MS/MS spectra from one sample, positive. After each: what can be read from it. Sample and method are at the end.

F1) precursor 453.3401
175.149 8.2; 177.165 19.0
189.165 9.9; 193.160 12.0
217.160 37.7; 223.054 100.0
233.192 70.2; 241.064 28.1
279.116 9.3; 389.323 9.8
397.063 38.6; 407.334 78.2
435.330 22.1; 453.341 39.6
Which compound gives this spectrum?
Neutral losses: H2O to 435.330, CH2O2 to 407.334. No formula scored well. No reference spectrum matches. Elutes at 29.9 min.

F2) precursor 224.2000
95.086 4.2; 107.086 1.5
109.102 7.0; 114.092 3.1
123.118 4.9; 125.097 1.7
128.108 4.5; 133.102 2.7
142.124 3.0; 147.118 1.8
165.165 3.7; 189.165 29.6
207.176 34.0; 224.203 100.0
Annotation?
A weak lead: FA 14:2 amide, C14H25NO, [M+H]+. Estimated probability 0.62. Elutes at 28.1 min.
Fragment ions: 224.203 C14H26NO+ precursor; 207.176 C14H23O+ loss of NH3; 189.165 C14H21+ loss of H2O + NH3; 165.165 C12H21+ loss of C2H5NO; 147.118 C11H15+ loss of C3H11NO; 142.124 C8H16NO+ loss of C6H10; 128.108 C7H14NO+ loss of C7H12; 125.097 C8H13O+ loss of C6H13N; 123.118 C9H15+ loss of C5H11NO; 114.092 C6H12NO+ loss of C8H14; 109.102 C8H13+ loss of C6H13NO; 107.086 C8H11+ loss of C6H15NO; 95.086 C7H11+ loss of C7H15NO

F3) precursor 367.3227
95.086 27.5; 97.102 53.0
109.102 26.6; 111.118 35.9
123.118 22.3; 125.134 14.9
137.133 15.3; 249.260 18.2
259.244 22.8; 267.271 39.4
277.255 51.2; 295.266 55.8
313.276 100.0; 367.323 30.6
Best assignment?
Tentative formulas, best first: C23H43O3+ (95% of fragment height). Assuming C23H43O3+: fragment formulas: 313.276 C19H37O3+, 295.266 C19H35O2+, 277.255 C19H33O+, 267.271 C18H35O+, 249.260 C18H33+, 137.133 C10H17+, 125.134 C9H17+, 123.118 C9H15+, 111.118 C8H15+, 109.102 C8H13+, 97.102 C7H13+, 95.086 C7H11+. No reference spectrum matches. Elutes at 29.4 min.

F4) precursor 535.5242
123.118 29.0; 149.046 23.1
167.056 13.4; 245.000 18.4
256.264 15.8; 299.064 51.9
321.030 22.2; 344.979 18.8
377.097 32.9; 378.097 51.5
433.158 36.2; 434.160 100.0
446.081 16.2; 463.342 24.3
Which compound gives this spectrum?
Low-mass fragments fit 149.046 C5H9O5+, 123.118 C9H15+. No formula scored well. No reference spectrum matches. Elutes at 28.0 min.

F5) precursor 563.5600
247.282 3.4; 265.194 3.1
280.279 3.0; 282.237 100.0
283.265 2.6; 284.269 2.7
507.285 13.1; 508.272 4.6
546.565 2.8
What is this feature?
Tentative formulas, best first: C41H71+ (37% of fragment height). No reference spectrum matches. Elutes at 29.6 min.

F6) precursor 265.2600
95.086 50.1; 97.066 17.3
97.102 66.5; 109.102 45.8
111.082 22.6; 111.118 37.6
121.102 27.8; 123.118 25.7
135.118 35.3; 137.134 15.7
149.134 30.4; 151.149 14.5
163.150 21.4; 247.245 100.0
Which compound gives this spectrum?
No formula scored well. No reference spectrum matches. Elutes at 29.8 min.

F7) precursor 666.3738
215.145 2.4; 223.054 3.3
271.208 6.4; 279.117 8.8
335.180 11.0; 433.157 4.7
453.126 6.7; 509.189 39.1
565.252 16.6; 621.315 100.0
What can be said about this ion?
Neutral losses: C2H7N to 621.315. Tentative formulas, best first: C29H57NNaO14+ (100% of fragment height). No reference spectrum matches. Elutes at 28.6 min.

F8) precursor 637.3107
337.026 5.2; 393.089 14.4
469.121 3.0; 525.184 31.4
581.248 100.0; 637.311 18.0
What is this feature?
Best ion formula, uncertain: C33H51O8P2+. This ion alone may not settle the call. Estimated probability 0.68. Elutes at 29.6 min.
Fragment ions: 637.311 C33H51O8P2+ precursor; 581.248 C29H43O8P2+ loss of C4H8; 525.184 C25H35O8P2+ loss of C8H16; 393.089 C15H23O8P2+; 337.026 C11H15O8P2+

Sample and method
Sample origin: Mus musculus
Mass spectrometer: LTQ Orbitrap Velos
Preparation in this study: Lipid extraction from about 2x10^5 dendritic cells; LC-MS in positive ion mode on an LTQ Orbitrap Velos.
Run details: treatment: mock inoculum; material: dendritic cells; time: 4 h; method: lipidomics, positive mode, LTQ Orbitrap Velos
Study: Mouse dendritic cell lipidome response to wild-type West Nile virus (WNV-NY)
